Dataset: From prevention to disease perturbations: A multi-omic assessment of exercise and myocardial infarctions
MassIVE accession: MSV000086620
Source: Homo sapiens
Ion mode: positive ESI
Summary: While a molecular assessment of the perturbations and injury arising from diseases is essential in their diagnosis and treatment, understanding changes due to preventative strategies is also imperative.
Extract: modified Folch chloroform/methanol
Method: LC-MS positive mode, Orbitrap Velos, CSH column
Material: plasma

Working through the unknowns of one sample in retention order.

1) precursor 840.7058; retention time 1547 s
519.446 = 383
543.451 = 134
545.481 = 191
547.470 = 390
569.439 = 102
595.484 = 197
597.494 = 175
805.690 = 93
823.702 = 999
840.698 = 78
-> Ion formula probably C53H94NO6+.
Peaks: m/z 840.698 C53H94NO6+ (precursor); m/z 823.702 C53H93NO5+•; m/z 547.470 C35H63O4+; m/z 545.481 C35H63NO3+•

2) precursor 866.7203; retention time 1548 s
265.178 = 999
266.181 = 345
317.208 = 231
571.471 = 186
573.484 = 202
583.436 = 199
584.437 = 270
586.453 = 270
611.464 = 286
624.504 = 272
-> Ion formula C55H96NO6+; adduct and structure open.

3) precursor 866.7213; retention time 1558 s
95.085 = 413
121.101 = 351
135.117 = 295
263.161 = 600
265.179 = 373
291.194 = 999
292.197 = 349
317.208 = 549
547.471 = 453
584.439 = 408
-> Ion formula C55H96NO6+; adduct and structure open.
Peaks: m/z 547.471 C35H63O4+; m/z 265.179 C16H25O3+; m/z 135.117 C10H15+; m/z 121.101 C9H13+; m/z 95.085 C7H11+

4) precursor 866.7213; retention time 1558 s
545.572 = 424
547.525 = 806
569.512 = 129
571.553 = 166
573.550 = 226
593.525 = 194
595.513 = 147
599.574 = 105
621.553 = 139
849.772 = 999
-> Ion formula probably C55H96NO6+.

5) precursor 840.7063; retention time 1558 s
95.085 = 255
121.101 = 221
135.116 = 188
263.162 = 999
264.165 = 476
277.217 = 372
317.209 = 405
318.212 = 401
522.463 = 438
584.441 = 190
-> Ion formula probably C53H94NO6+.

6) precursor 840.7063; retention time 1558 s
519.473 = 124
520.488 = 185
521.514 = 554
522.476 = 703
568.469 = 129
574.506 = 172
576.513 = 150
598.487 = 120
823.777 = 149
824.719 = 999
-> Ion formula probably C53H94NO6+.

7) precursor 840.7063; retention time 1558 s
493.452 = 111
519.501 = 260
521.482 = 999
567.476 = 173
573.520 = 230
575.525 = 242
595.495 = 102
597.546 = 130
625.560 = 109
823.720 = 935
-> Ion formula probably C53H94NO6+.
Peaks: m/z 597.546 C37H73O5+; m/z 575.525 C34H71O6+; m/z 567.476 C38H63O3+

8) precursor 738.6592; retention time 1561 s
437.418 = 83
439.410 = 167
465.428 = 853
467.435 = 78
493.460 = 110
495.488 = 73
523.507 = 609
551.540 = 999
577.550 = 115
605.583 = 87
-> Ion formula probably C45H88NO6+.
Peaks: m/z 551.540 C36H71O3+ (C9H17NO3 lost); m/z 523.507 C34H67O3+; m/z 493.460 C32H61O3+; m/z 465.428 C30H57O3+

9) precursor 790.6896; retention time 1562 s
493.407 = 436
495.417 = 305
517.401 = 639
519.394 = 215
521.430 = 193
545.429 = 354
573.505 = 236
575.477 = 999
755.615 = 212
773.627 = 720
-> Ion formula C49H92NO6+; adduct and structure open. This scan alone may not settle the call. Some main peaks are unassigned, so the spectrum may be mixed.

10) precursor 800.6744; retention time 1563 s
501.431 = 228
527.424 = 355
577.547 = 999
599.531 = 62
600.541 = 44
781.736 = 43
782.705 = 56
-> Ion formula C50H90NO6+; adduct and structure open. This scan alone may not settle the call.

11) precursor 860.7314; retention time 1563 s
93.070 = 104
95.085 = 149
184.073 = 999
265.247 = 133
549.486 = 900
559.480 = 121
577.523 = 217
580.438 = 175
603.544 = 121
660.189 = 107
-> Fragments with one fitting formula: 95.085 C7H11+, 93.070 C7H9+.

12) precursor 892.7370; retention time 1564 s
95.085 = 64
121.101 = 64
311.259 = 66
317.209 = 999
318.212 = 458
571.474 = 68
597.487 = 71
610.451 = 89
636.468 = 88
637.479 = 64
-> Ion formula C57H98NO6+; adduct and structure open.

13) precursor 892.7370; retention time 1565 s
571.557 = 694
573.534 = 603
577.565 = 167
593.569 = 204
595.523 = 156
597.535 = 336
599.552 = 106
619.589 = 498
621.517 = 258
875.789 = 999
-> Ion formula probably C57H98NO6+.

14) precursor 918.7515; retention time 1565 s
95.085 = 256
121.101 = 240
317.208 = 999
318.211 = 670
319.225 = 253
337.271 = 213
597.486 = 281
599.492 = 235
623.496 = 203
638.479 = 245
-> Ion formula C59H100NO6+; adduct and structure open.

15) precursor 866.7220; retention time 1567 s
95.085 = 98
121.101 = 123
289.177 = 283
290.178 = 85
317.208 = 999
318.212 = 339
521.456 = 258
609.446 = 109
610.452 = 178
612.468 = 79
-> Ion formula probably C55H96NO6+.

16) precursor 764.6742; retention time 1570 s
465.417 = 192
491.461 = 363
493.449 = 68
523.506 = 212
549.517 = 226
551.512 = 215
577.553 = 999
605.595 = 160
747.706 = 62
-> Ion formula probably C47H90NO6+.
Peaks: m/z 577.553 C38H73O3+ (C9H17NO3 lost); m/z 523.506 C34H67O3+

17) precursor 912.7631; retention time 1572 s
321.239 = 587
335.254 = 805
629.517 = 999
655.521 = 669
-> Ion formula probably C57H102NO7+. This scan alone may not settle the call.

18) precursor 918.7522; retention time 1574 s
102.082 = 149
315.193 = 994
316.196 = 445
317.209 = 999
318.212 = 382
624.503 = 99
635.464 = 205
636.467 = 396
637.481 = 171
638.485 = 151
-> Ion formula probably C59H100NO6+.

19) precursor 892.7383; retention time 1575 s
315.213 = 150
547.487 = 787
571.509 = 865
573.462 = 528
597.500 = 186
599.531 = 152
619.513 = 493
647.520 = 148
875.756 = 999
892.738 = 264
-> Ion formula probably C57H98NO6+.

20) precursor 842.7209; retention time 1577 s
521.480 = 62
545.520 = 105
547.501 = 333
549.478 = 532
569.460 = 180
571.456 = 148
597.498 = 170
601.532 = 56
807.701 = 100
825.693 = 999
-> Ion formula probably C53H96NO6+.

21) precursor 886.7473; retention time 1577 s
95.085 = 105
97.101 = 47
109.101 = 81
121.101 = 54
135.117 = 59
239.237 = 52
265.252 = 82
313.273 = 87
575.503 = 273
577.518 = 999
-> Ion formula probably C55H100NO7+.
Peaks: m/z 577.518 C37H69O4+; m/z 575.503 C37H67O4+; m/z 313.273 C19H37O3+; m/z 265.252 C18H33O+; m/z 239.237 C16H31O+; m/z 135.117 C10H15+; m/z 121.101 C9H13+; m/z 109.101 C8H13+; m/z 97.101 C7H13+; m/z 95.085 C7H11+

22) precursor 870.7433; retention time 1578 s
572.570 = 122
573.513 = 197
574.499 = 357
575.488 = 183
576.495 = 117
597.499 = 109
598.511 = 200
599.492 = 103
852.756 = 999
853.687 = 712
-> Ion formula probably C55H98NO6+. What was isolated is the M+2 isotope of that ion.

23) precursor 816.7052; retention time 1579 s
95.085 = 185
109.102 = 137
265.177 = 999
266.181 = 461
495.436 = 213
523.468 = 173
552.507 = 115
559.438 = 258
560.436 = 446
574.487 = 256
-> Ion formula probably C51H94NO6+.

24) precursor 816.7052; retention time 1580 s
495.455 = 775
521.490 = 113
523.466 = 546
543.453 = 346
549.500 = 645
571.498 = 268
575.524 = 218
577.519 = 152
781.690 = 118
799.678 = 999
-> Ion formula probably C51H94NO6+.
Peaks: m/z 799.678 C51H91O6+ (NH3 lost); m/z 577.519 C37H69O4+; m/z 575.524 C34H71O6+; m/z 521.490 C34H65O3+; m/z 495.455 C35H59O+

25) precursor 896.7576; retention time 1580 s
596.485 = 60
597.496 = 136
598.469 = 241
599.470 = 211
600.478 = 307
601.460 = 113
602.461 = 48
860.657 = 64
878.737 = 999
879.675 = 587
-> Ion formula probably C57H100NO6+. What was isolated is the M+2 isotope of that ion.

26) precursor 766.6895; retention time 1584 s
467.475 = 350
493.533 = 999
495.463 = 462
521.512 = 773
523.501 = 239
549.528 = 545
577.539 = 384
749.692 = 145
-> Ion formula probably C47H92NO6+.

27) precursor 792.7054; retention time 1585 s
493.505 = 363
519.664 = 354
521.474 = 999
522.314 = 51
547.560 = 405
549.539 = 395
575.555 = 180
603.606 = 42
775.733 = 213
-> Ion formula probably C49H94NO6+.

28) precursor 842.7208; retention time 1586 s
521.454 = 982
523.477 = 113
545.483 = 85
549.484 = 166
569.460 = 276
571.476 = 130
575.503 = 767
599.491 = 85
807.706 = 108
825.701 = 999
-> Ion formula C53H96NO6+; adduct and structure open. This scan alone may not settle the call.
Peaks: m/z 807.706 C53H93NO4+•; m/z 575.503 C37H67O4+; m/z 521.454 C33H61O4+

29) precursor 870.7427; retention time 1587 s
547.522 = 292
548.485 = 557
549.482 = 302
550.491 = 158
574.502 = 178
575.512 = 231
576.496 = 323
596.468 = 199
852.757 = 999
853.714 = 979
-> Ion formula C55H98NO6+; adduct and structure open. What was isolated is the M+2 isotope of that ion.

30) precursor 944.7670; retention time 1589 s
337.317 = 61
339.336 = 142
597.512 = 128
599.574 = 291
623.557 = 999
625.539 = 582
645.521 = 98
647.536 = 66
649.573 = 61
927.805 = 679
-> Ion formula probably C61H102NO6+. Class: Glycerolipids.
Peaks: m/z 649.573 C48H73+; m/z 645.521 C44H69O3+; m/z 625.539 C38H73O6+; m/z 623.557 C39H75O5+; m/z 599.574 C41H75O2+; m/z 597.512 C39H67NO3+•

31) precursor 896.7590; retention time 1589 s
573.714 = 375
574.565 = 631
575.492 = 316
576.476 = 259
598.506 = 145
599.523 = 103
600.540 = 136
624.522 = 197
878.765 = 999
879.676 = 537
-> Ion formula probably C57H100NO6+. What was isolated is the M+2 isotope of that ion.

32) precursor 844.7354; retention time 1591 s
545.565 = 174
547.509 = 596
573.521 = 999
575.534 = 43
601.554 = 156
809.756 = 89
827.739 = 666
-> Ion formula C53H98NO6+; adduct and structure open. Class: Glycerolipids. This scan alone may not settle the call.
Peaks: m/z 827.739 C53H97NO5+•; m/z 601.554 C40H73O3+; m/z 573.521 C38H69O3+; m/z 547.509 C36H67O3+; m/z 545.565 C38H73O+

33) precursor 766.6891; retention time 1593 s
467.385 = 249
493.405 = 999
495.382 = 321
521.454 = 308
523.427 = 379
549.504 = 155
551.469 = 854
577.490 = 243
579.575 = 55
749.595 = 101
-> Ion formula C47H92NO6+; adduct and structure open. Some main peaks are unassigned, so the spectrum may be mixed.

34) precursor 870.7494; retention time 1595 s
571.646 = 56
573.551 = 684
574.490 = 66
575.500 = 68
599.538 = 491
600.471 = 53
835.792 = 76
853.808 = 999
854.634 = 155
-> Ion formula probably C55H100NO6+. This scan alone may not settle the call.
